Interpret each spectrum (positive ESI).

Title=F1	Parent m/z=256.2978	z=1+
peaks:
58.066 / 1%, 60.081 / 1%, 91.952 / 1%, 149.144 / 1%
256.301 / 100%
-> Likely Trimethyltetradecylammonium, CCCCCCCCCCCCCC[N+](C)(C)C or a close isomer (C17H38N, [M]+). Likely class: Organonitrogen compounds. RT 141 s. Collision energy 27.5.
Candidates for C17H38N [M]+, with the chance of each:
- Trimethyltetradecylammonium, CCCCCCCCCCCCCC[N+](C)(C)C: 0.74
- something else: 0.26

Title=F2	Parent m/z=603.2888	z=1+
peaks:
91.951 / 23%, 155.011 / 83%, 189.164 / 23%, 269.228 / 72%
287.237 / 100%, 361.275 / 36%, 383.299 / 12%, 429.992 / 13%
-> Tentative composition C29H48O11P+. RT 142 s. Collision energy 27.5.

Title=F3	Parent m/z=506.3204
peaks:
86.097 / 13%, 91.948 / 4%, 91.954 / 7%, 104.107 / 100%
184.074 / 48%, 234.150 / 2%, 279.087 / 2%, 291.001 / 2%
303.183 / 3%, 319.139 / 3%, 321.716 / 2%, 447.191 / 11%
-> C25H49NO7P+; most likely C25H48NO7P as [M+H]+. No structure assigned. Likely class: Glycerophospholipids. The spectrum may be mixed. RT 143 s. Collision energy 27.5.

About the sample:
Instrument: Thermo Q Exactive Orbitrap
Run type: pooled QC
Sample: material: Blood (plasma); chromatography: Reversed phase; Thermo Acclaim C30 (150 x 2.1mm,3um)
Dataset: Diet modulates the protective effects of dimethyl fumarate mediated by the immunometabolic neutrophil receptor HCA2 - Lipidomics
